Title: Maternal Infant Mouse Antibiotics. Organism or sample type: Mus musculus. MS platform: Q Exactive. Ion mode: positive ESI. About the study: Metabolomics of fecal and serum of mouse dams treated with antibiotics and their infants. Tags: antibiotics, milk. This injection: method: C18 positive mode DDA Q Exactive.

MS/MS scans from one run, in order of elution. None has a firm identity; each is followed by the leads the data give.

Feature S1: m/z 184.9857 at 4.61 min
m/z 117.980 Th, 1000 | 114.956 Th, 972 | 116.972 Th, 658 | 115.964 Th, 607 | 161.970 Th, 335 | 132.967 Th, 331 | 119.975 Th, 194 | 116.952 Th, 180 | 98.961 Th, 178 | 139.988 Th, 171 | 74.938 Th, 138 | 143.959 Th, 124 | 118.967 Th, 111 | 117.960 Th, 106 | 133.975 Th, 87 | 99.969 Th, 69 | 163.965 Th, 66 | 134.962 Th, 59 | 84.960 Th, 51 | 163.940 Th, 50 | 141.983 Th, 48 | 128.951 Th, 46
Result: Reads as inorganic or metal-containing ion.

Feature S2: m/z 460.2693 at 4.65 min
m/z 119.086 Th, 1000 = C9H11+ | 135.081 Th, 294 = C9H11O+ | 120.089 Th, 110 | 107.086 Th, 66 = C8H11+ | 69.034 Th, 36 | 256.978 Th, 29 | 91.893 Th, 28 | 252.962 Th, 28 | 289.906 Th, 24 | 316.988 Th, 23 | 317.846 Th, 23 | 173.062 Th, 23 | 65.947 Th, 21
Result: Likely formula C26H34O6 ([M+NH4]+, ion C26H38NO6+). This scan alone may not settle the call.

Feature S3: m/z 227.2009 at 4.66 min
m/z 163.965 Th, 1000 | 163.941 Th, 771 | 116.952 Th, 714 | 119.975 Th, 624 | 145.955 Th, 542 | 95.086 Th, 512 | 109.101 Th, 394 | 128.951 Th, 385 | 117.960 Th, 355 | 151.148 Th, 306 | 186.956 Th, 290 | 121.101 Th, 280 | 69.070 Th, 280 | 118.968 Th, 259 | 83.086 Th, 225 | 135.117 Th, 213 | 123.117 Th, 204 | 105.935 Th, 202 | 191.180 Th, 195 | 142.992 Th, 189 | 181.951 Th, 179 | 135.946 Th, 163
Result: Likely formula C14H26O2 ([M+H]+, ion C14H27O2+). Some main peaks are unassigned, so the spectrum may be mixed.

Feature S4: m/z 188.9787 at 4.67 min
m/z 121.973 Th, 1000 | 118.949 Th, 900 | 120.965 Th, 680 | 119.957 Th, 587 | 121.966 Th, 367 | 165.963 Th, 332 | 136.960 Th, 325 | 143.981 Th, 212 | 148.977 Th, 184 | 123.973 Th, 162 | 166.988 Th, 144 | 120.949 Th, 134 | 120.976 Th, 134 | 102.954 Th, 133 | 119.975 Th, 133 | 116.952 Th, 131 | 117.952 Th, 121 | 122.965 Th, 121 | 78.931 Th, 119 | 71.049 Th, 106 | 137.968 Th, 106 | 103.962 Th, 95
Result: Reads as inorganic or metal-containing ion.

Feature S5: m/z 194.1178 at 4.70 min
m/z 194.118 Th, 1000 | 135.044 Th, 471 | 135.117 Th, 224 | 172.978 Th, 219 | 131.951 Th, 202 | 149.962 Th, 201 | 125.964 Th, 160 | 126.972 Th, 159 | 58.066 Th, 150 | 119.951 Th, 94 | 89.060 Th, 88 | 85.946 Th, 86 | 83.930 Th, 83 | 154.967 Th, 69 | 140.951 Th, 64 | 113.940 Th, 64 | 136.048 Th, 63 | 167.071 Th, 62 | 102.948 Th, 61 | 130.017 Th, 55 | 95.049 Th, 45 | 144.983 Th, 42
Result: Best ion formula, uncertain: C11H16NO2+.

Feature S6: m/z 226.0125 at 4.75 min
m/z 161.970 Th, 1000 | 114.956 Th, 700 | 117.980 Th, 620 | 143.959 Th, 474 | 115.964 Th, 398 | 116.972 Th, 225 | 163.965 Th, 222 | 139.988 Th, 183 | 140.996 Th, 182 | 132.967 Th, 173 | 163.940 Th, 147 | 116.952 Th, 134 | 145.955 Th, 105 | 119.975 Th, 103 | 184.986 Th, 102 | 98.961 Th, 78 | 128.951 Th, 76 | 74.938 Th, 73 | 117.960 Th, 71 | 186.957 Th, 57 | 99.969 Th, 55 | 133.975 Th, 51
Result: Reads as inorganic or metal-containing ion.

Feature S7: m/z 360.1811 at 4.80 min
m/z 163.076 Th, 1000 = C10H11O2+ loss of C10H15NO3 | 105.034 Th, 350 = C7H5O+ | 164.079 Th, 107 | 91.891 Th, 44 | 106.037 Th, 33 | 183.231 Th, 17 | 90.977 Th, 16 | 332.978 Th, 14 | 122.039 Th, 14 | 255.066 Th, 13 | 60.909 Th, 13 | 288.098 Th, 13 | 151.075 Th, 13 | 110.879 Th, 12 | 90.907 Th, 12
Result: [M+NH4]+ of C20H22O5; best candidate, uncertain: Di(propylene glycol) dibenzoate, CC(COCC(C)OC(=O)c1ccccc1)OC(=O)c1ccccc1. This scan alone may not settle the call.
Candidates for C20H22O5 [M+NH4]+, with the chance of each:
  Di(propylene glycol) dibenzoate, CC(COCC(C)OC(=O)c1ccccc1)OC(=O)c1ccccc1 0.52
  2-(2-benzoyloxypropoxy)propyl benzoate, CC(COC(=O)c1ccccc1)OCC(C)OC(=O)c1ccccc1 0.19
  3-(3-benzoyloxypropoxy)propyl benzoate, O=C(OCCCOCCCOC(=O)c1ccccc1)c1ccccc1 0.06
  2-(1-benzoyloxypropan-2-yloxy)propyl benzoate, CC(COC(=O)c1ccccc1)OC(C)COC(=O)c1ccccc1 0.05
  3-(2-benzoyloxypropoxy)propyl benzoate, CC(COCCCOC(=O)c1ccccc1)OC(=O)c1ccccc1 0.03
  none of these 0.15

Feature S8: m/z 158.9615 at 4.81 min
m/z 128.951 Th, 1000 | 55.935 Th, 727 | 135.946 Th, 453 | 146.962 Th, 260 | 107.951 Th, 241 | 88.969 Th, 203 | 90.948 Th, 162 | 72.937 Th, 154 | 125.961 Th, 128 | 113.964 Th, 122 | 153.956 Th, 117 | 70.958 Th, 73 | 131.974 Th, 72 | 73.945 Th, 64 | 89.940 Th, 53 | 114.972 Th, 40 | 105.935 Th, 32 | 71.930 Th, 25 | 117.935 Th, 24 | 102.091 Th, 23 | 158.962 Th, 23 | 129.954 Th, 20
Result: Reads as inorganic or metal-containing ion.

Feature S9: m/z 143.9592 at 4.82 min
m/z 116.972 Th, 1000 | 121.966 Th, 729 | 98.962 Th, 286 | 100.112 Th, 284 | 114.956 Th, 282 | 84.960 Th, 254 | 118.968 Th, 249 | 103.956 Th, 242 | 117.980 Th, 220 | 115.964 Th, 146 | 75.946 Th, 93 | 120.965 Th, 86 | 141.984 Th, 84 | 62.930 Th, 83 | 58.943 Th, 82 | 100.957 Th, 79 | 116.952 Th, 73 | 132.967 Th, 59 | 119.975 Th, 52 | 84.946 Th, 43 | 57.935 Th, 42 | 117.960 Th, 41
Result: Reads as inorganic or metal-containing ion.

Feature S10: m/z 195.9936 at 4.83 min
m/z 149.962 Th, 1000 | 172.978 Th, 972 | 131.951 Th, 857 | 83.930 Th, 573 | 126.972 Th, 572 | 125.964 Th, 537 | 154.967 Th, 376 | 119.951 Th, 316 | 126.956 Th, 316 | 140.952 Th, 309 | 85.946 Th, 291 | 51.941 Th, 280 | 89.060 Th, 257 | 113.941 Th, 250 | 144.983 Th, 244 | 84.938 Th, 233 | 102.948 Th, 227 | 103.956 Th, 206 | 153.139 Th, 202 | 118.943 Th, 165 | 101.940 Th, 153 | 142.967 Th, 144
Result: Reads as inorganic or metal-containing ion.

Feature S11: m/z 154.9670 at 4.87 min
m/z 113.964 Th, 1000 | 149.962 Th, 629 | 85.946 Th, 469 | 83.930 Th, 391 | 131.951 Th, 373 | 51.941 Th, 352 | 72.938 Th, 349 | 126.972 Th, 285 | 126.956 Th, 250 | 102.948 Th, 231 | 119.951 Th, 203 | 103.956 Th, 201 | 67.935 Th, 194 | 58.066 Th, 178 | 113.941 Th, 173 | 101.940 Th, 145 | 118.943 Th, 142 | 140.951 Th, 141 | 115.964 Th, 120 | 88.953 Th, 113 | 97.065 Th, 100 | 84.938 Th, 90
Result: Reads as inorganic or metal-containing ion.

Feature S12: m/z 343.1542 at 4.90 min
m/z 163.076 Th, 1000 = C10H11O2+ loss of C10H12O3 | 105.034 Th, 624 = C7H5O+ | 164.079 Th, 127 | 208.884 Th, 46 | 106.037 Th, 40 | 280.869 Th, 37 | 155.003 Th, 23 | 81.070 Th, 21 | 270.093 Th, 20 | 247.232 Th, 19 | 231.814 Th, 19 | 308.692 Th, 18 | 71.081 Th, 18 | 79.089 Th, 17 | 58.982 Th, 17 | 76.967 Th, 16 | 63.079 Th, 16 | 97.097 Th, 15 | 60.079 Th, 14
Result: [M+H]+ of C20H22O5; best candidate, uncertain: Di(propylene glycol) dibenzoate, CC(COCC(C)OC(=O)c1ccccc1)OC(=O)c1ccccc1.
Candidates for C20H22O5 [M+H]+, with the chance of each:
  Di(propylene glycol) dibenzoate, CC(COCC(C)OC(=O)c1ccccc1)OC(=O)c1ccccc1 0.55
  2-(2-benzoyloxypropoxy)propyl benzoate, CC(COC(=O)c1ccccc1)OCC(C)OC(=O)c1ccccc1 0.15
  2-(1-benzoyloxypropan-2-yloxy)propyl benzoate, CC(COC(=O)c1ccccc1)OC(C)COC(=O)c1ccccc1 0.05
  3-(3-benzoyloxypropoxy)propyl benzoate, O=C(OCCCOCCCOC(=O)c1ccccc1)c1ccccc1 0.04
  1-(1-benzoyloxypropoxy)propyl benzoate, CCC(OC(=O)c1ccccc1)OC(CC)OC(=O)c1ccccc1 0.04
  none of these 0.17

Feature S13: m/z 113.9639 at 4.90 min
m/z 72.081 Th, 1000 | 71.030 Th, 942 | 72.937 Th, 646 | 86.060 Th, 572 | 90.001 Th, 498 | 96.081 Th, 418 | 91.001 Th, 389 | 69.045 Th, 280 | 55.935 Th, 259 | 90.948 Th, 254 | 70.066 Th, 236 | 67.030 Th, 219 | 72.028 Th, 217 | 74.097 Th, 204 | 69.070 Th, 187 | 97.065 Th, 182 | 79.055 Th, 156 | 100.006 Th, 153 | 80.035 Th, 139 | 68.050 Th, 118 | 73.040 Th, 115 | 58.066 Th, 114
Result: No formula scored well. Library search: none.

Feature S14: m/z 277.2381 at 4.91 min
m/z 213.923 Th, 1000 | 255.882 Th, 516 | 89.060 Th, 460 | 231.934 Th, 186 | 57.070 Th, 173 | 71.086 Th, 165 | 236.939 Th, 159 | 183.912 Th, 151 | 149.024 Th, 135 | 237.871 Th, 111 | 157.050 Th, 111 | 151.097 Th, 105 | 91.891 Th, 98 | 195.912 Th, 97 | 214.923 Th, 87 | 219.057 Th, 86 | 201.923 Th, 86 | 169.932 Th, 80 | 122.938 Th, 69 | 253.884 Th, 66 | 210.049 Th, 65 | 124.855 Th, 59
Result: Ion formula C15H33O4+; adduct and structure open. This scan alone may not settle the call. Some main peaks are unassigned, so the spectrum may be mixed.

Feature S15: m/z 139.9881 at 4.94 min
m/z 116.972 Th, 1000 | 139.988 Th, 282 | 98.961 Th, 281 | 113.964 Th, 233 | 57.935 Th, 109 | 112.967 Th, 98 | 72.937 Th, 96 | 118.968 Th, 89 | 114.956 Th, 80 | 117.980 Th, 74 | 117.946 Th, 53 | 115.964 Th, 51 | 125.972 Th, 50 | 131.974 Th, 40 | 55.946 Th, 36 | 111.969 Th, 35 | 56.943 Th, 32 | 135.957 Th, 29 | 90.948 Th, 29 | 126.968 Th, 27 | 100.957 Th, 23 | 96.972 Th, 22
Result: Reads as inorganic or metal-containing ion.
